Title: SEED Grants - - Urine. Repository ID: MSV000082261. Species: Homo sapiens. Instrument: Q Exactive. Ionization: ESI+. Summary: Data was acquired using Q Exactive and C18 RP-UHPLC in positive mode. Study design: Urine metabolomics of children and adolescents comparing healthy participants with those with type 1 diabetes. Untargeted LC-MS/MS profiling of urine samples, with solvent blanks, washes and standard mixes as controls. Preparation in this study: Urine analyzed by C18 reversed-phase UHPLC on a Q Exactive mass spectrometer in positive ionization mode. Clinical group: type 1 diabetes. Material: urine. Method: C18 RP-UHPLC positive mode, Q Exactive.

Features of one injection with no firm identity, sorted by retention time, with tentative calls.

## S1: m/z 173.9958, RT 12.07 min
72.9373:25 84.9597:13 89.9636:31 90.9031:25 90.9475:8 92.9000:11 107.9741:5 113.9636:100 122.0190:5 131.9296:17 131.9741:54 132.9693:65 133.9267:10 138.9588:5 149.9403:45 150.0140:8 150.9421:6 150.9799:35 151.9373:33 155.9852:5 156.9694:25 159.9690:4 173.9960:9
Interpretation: Reads as inorganic or metal-containing ion. Estimated probability 0.80.

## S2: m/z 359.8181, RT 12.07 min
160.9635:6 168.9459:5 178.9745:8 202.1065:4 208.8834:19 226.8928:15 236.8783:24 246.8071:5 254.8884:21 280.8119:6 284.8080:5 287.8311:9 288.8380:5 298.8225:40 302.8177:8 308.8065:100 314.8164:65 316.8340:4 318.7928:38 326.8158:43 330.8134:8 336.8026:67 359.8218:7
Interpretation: Reads as inorganic or metal-containing ion. Estimated probability 0.80.

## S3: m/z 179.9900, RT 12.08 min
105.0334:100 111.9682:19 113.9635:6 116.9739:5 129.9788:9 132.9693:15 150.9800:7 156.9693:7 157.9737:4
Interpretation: Reads as inorganic or metal-containing ion. Estimated probability 0.80.

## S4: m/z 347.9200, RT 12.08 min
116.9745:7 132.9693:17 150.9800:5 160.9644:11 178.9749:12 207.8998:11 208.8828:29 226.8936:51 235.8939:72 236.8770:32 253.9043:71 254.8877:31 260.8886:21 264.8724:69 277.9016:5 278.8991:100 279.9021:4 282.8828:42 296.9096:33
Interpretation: Reads as inorganic or metal-containing ion. Estimated probability 0.80.

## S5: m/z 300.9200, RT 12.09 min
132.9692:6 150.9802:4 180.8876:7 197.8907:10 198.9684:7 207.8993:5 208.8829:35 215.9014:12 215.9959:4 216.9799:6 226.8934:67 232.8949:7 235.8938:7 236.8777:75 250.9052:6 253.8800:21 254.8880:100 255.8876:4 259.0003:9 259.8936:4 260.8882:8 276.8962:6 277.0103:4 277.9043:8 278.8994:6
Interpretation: Reads as inorganic or metal-containing ion. Estimated probability 0.80.

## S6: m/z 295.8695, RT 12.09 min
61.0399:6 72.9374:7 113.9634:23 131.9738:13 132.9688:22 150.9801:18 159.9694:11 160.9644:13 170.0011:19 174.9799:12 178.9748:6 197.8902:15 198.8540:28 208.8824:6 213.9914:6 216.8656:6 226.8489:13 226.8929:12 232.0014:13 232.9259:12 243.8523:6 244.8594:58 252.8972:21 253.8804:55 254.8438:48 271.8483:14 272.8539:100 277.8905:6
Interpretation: Reads as inorganic or metal-containing ion. Estimated probability 0.80.

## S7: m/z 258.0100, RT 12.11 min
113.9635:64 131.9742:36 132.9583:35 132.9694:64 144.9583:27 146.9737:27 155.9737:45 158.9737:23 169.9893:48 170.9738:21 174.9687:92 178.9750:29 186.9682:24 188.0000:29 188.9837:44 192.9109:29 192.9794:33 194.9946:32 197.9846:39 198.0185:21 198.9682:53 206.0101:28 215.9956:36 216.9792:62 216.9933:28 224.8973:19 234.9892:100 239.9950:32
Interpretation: Reads as inorganic or metal-containing ion. Estimated probability 0.80.

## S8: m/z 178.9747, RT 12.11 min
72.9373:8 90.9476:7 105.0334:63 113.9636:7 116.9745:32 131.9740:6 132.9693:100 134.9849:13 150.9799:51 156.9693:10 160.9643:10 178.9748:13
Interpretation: Reads as inorganic or metal-containing ion. Estimated probability 0.80.
